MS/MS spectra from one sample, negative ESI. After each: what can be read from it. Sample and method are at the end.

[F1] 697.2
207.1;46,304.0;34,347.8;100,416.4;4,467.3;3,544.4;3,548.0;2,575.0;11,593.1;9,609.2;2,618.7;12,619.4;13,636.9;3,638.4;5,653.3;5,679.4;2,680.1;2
Ion formula probably C32H37N6O8S2-. Another ion of the same compound would help confirm this. Observed at 273 s. Collision energy 35.

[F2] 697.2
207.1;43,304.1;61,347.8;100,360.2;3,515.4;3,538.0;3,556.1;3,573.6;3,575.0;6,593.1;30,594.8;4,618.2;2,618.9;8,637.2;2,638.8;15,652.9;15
Ion formula probably C32H37N6O8S2-. Another ion of the same compound would help confirm this. Observed at 275 s. Collision energy 35.

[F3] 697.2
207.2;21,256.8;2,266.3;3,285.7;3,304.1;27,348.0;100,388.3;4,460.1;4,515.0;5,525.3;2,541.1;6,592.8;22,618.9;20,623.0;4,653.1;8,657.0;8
Tentatively Ampicillin, CC1(C)SC2C(NC(=O)C(N)c3ccccc3)C(=O)N2C1C(=O)O or a related isomer (C16H19N3O4S, [2M-H]-). Another ion of the same compound would help confirm this. (p = 0.69). Observed at 277 s. Collision energy 35.

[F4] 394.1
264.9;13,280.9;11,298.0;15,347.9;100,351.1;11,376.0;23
Ion formula probably C17H20N3O6S-. Another ion of the same compound would help confirm this. Observed at 277 s. Collision energy 35.

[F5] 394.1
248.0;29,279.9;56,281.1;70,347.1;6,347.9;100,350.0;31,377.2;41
Ion formula probably C17H20N3O6S-. Another ion of the same compound would help confirm this. Observed at 279 s. Collision energy 35.

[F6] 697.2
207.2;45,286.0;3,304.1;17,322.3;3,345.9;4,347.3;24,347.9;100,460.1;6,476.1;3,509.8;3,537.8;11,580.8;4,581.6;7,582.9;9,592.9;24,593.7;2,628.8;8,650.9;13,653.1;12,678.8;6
Ion formula probably C32H37N6O8S2-. Another ion of the same compound would help confirm this. Observed at 279 s. Collision energy 35.

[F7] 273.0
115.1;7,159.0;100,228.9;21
Likely inorganic or metal-containing ion. This scan alone may not settle the call. (p = 0.78). Observed at 282 s. Collision energy 35.

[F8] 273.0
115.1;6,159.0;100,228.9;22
Likely inorganic or metal-containing ion. This scan alone may not settle the call. (p = 0.78). Observed at 283 s. Collision energy 35.

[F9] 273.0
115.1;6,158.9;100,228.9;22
Likely inorganic or metal-containing ion. (p = 0.65). Observed at 285 s. Collision energy 35.

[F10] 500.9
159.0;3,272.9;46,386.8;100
Likely inorganic or metal-containing ion. (p = 0.80). Observed at 286 s. Collision energy 35.

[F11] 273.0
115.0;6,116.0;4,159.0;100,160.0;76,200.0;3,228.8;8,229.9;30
Likely inorganic or metal-containing ion. This scan alone may not settle the call. (p = 0.78). Observed at 286 s. Collision energy 35.

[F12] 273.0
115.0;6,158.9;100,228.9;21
Likely inorganic or metal-containing ion. (p = 0.80). Observed at 286 s. Collision energy 35.

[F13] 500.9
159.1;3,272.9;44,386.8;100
Likely inorganic or metal-containing ion. This scan alone may not settle the call. (p = 0.78). Observed at 287 s. Collision energy 35.

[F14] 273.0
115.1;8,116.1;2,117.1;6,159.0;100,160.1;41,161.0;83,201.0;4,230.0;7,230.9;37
Likely inorganic or metal-containing ion. This scan alone may not settle the call. (p = 0.78). Observed at 287 s. Collision energy 35.

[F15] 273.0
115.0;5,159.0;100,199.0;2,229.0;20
Likely inorganic or metal-containing ion. (p = 0.65). Observed at 288 s. Collision energy 35.

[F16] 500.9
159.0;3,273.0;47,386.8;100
Likely inorganic or metal-containing ion. This scan alone may not settle the call. (p = 0.78). Observed at 289 s. Collision energy 35.

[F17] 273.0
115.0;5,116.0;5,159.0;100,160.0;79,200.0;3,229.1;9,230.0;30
Likely inorganic or metal-containing ion. This scan alone may not settle the call. (p = 0.78). Observed at 289 s. Collision energy 35.

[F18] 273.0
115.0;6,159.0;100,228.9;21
Likely inorganic or metal-containing ion. This scan alone may not settle the call. (p = 0.78). Observed at 290 s. Collision energy 35.

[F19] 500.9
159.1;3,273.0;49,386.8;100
Likely inorganic or metal-containing ion. This scan alone may not settle the call. (p = 0.78). Observed at 291 s. Collision energy 35.

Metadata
Listed for the study as a whole: Jatropha curcas, blank sample
Instrument: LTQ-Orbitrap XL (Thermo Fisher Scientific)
Sample metadata: tissue: fruit; dev stage: stage 1 (female flower-buds); isolate: KDRI2022_SE15_JC0001; organism: Jatropha curcas
Project: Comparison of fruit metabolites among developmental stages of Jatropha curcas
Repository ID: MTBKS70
